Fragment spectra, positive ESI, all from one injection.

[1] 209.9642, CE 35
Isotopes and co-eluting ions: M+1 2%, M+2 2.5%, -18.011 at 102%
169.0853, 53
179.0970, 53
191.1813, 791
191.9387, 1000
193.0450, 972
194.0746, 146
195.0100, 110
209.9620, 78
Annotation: Reads as inorganic or metal-containing ion. This scan alone may not settle the call. Retention time: 10.4 min.

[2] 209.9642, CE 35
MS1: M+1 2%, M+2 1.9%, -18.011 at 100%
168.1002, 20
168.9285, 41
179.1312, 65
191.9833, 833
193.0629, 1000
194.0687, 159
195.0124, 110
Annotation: Reads as inorganic or metal-containing ion. This scan alone may not settle the call. Retention time: 10.6 min.

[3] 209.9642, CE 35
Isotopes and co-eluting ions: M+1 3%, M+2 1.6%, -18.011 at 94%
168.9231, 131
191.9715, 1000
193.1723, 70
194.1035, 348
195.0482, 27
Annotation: Reads as inorganic or metal-containing ion. This scan alone may not settle the call. Retention time: 10.5 min.

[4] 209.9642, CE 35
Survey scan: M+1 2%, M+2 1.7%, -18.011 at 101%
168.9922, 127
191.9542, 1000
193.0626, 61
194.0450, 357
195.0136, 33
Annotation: Reads as inorganic or metal-containing ion. This scan alone may not settle the call. Retention time: 10.7 min.

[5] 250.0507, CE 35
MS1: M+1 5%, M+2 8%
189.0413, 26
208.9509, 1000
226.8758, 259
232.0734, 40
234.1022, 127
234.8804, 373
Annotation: Reads as inorganic or metal-containing ion. Retention time: 10.4 min.

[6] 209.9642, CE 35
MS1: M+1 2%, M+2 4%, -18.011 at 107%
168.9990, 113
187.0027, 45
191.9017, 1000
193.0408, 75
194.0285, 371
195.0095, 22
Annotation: Reads as inorganic or metal-containing ion. This scan alone may not settle the call. Retention time: 10.4 min.

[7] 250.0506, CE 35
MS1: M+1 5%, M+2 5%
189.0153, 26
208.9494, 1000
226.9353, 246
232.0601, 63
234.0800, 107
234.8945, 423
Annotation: Reads as inorganic or metal-containing ion. Retention time: 10.3 min.

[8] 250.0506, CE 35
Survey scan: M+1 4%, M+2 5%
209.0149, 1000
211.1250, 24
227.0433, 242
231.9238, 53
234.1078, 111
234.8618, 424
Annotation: Reads as inorganic or metal-containing ion. This scan alone may not settle the call. Retention time: 10.5 min.

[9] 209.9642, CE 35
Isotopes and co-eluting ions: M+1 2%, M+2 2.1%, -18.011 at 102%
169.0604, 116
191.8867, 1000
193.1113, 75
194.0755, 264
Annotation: Reads as inorganic or metal-containing ion. This scan alone may not settle the call. Retention time: 10.5 min.

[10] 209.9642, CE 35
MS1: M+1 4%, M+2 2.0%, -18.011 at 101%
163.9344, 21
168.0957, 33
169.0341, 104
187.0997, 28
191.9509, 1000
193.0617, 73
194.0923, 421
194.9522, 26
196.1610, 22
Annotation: Reads as inorganic or metal-containing ion. Retention time: 10.4 min.

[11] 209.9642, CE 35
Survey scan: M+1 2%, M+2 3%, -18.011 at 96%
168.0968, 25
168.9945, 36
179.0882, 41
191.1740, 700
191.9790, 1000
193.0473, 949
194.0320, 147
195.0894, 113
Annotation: Reads as inorganic or metal-containing ion. This scan alone may not settle the call. Retention time: 10.7 min.

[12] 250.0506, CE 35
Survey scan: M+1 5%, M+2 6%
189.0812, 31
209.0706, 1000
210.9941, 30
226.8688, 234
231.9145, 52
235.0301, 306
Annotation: Reads as inorganic or metal-containing ion. This scan alone may not settle the call. Retention time: 10.6 min.

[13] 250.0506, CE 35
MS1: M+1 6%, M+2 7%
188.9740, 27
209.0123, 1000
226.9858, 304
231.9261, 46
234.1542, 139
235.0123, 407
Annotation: Reads as inorganic or metal-containing ion. This scan alone may not settle the call. Retention time: 10.5 min.

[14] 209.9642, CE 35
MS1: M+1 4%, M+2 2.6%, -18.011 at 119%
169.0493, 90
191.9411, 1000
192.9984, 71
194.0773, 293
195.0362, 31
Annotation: Reads as inorganic or metal-containing ion. This scan alone may not settle the call. Retention time: 10.6 min.

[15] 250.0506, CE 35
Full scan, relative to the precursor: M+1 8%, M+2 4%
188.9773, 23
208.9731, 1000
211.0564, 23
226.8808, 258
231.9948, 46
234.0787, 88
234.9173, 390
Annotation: Reads as inorganic or metal-containing ion. This scan alone may not settle the call. Retention time: 10.5 min.

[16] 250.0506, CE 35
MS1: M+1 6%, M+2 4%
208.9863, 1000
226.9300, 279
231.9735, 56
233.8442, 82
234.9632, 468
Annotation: Reads as inorganic or metal-containing ion. This scan alone may not settle the call. Retention time: 10.7 min.

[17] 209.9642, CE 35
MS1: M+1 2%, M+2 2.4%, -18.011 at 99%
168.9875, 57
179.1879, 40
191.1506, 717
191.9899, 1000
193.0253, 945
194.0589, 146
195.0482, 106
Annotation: Reads as inorganic or metal-containing ion. This scan alone may not settle the call. Retention time: 10.8 min.

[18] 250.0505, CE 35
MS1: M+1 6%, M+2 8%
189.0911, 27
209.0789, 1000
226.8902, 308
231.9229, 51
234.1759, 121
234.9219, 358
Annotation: Reads as inorganic or metal-containing ion. This scan alone may not settle the call. Retention time: 10.8 min.

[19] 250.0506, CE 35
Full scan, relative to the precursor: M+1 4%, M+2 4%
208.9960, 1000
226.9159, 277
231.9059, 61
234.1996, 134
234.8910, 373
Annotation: Reads as inorganic or metal-containing ion. This scan alone may not settle the call. Retention time: 10.7 min.

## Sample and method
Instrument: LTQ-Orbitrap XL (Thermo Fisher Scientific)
Run details: blank or medium control
Title: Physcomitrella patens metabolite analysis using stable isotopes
